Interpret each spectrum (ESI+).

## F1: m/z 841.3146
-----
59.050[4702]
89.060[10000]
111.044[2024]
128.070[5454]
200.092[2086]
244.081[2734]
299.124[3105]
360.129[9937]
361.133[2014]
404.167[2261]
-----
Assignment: By mass alone: 89.060 C4H9O2+, 59.050 C3H7O+. Retention time: 0.6 min.

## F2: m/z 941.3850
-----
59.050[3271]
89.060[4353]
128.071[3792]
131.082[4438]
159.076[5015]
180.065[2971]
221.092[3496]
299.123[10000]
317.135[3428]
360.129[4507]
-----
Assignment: By mass alone: 89.060 C4H9O2+, 59.050 C3H7O+. Retention time: 0.7 min.

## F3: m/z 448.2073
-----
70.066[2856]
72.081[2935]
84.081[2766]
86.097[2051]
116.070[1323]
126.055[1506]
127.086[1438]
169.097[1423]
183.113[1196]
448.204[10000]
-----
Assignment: Tentative formulas, best first: C22H30N3O7+, score 0.56. The first would be C22H29N3O7 as [M+H]+. Under C22H30N3O7+: assigned ions: 183.113 C9H15N2O2+, 169.097 C8H13N2O2+, 127.086 C6H11N2O+, 126.055 C6H8NO2+, 116.070 C5H10NO2+, 86.097 C5H12N+, 84.081 C5H10N+, 72.081 C4H10N+, 70.066 C4H8N+. Retention time: 0.7 min.

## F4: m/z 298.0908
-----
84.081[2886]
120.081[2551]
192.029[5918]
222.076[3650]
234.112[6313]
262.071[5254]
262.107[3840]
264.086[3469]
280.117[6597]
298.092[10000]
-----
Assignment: C13H16NO7+; most likely C13H15NO7 as [M+H]+. No structure assigned. This scan alone may not settle the call. Estimated probability 0.76. Retention time: 0.7 min.
Assigned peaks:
  84.081 C5H10N+
  120.081 C8H10N+
  192.029 C9H6NO4+
  222.076 C11H12NO4+ (loss of C2H4O3)
  262.071 C13H12NO5+ (loss of 2 H2O)
  298.092 precursor

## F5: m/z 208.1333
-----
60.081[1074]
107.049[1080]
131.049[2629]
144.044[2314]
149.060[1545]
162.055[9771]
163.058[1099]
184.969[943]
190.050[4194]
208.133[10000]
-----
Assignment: The ion is C12H18NO2+. This scan alone may not settle the call. Retention time: 0.7 min.

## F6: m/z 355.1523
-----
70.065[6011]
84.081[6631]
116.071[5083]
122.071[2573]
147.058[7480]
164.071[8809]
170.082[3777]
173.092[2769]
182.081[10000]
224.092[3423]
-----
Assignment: Best ion formula, uncertain: C16H23N2O7+. This scan alone may not settle the call. Estimated probability 0.61. Retention time: 0.7 min.
Assigned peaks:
  70.065 C4H8N+
  84.081 C5H10N+
  116.071 C5H10NO2+
  164.071 C9H10NO2+
  170.082 C8H12NO3+
  173.092 C7H13N2O3+
  182.081 C9H12NO3+
  224.092 C11H14NO4+

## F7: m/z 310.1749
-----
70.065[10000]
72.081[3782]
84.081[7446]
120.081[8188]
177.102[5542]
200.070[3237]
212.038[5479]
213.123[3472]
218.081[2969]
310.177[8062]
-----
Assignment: [M+H]+ of C15H23N3O4; a weak lead is Pro-Pro-Pro, O=C(O)C1CCCN1C(=O)C1CCCN1C(=O)C1CCCN1 or something close to it. Estimated probability 0.54. Retention time: 0.7 min.
Assigned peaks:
  70.065 C4H8N+
  72.081 C4H10N+
  84.081 C5H10N+
  120.081 C8H10N+
  177.102 C10H13N2O+
  200.070 C12H10NO2+
  213.123 C10H17N2O3+ (loss of C5H7NO)
  218.081 C12H12NO3+ (loss of C3H12N2O)
  310.177 precursor
Possible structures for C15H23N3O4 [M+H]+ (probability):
  Pro-Pro-Pro, O=C(O)C1CCCN1C(=O)C1CCCN1C(=O)C1CCCN1 54%
  something else 46%

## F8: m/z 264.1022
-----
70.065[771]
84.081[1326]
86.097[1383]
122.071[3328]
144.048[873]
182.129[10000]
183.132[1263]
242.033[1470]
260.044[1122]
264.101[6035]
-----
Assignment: By mass alone: 86.097 C5H12N+, 84.081 C5H10N+, 70.065 C4H8N+. Retention time: 0.7 min.

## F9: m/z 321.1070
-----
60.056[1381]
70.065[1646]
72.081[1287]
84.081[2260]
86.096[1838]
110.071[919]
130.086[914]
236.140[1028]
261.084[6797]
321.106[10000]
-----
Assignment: By mass alone: 86.096 C5H12N+, 84.081 C5H10N+, 72.081 C4H10N+, 70.065 C4H8N+. Retention time: 0.7 min.

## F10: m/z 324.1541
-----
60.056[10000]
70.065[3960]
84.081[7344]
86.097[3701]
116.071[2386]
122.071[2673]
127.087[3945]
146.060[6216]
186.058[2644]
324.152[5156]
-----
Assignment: C15H22N3O5+; most likely C15H21N3O5 as [M+H]+. No structure assigned. This scan alone may not settle the call. Estimated probability 0.77. Retention time: 0.7 min.
Assigned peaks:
  70.065 C4H8N+
  84.081 C5H10N+
  86.097 C5H12N+
  116.071 C5H10NO2+
  122.071 C6H8N3+
  127.087 C6H11N2O+
  146.060 C9H8NO+
  324.152 precursor

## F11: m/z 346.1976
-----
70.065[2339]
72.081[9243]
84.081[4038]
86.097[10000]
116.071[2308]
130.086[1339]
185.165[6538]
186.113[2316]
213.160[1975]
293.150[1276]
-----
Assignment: C15H28N3O6+; most likely C15H27N3O6 as [M+H]+. No structure assigned. Class: Polypeptides. Estimated probability 0.96. Retention time: 0.7 min.
Assigned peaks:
  70.065 C4H8N+
  72.081 C4H10N+
  84.081 C5H10N+
  86.097 C5H12N+
  116.071 C5H10NO2+
  130.086 C6H12NO2+
  185.165 C10H21N2O+
  186.113 C9H16NO3+
  213.160 C11H21N2O2+
  293.150 C15H21N2O4+ (loss of 2 H2O + NH3)
Possible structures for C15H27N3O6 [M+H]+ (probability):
  Val-Leu-Asp, CC(C)CC(NC(=O)C(N)C(C)C)C(=O)NC(CC(=O)O)C(=O)O 11%
  Val-Ile-Asp, CCC(C)C(NC(=O)C(N)C(C)C)C(=O)NC(CC(=O)O)C(=O)O 5%
  Leu-Val-Asp, CC(C)CC(N)C(=O)NC(C(=O)NC(CC(=O)O)C(=O)O)C(C)C 3%
  something else 81%

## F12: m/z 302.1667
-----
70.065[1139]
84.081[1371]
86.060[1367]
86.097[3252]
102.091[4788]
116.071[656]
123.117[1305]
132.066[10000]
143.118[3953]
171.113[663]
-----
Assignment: By mass alone: 132.066 C5H10NO3+, 123.117 C9H15+, 116.071 C5H10NO2+, 86.097 C5H12N+, 86.060 C4H8NO+, 84.081 C5H10N+, 70.065 C4H8N+. Retention time: 0.7 min.

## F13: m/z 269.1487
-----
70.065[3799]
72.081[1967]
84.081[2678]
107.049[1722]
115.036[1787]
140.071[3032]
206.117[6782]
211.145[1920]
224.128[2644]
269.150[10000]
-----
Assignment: C13H21N2O4+; most likely C13H20N2O4 as [M+H]+. No structure assigned. Estimated probability 0.74. Retention time: 0.7 min.
Assigned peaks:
  70.065 C4H8N+
  72.081 C4H10N+
  84.081 C5H10N+
  107.049 C7H7O+
  140.071 C7H10NO2+
  206.117 C12H16NO2+ (loss of CH5NO2)
  211.145 C11H19N2O2+ (loss of C2H2O2)
  224.128 C12H18NO3+ (loss of CH3NO)
  269.150 precursor
Possible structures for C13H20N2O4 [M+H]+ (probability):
  NCCCCNC(Cc1ccc(O)c(O)c1)C(=O)O (in silico) 17%
  C#CC1CCOC1C(=O)NCCCCC(N)C(=O)O 5%
  something else 78%

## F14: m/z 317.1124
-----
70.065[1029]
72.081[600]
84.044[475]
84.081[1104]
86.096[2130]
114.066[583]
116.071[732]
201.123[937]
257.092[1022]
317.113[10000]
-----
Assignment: Neutral losses: C2H4O2 to 257.092. By mass alone: 116.071 C5H10NO2+, 86.096 C5H12N+, 84.081 C5H10N+, 84.044 C4H6NO+, 72.081 C4H10N+, 70.065 C4H8N+. Retention time: 0.7 min.

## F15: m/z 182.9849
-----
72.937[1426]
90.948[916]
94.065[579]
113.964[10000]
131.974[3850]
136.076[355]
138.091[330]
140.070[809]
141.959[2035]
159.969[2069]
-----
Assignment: Reads as inorganic or metal-containing ion. Estimated probability 0.80. Retention time: 0.7 min.

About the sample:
Source: Mus musculus
MS platform: Q Exactive
Preparation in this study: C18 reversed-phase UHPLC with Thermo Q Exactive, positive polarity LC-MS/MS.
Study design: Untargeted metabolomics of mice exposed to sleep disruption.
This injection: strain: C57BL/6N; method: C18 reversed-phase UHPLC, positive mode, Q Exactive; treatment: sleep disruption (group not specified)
Study: ONR MouseStudy
Tags: Sleep disruption
MassIVE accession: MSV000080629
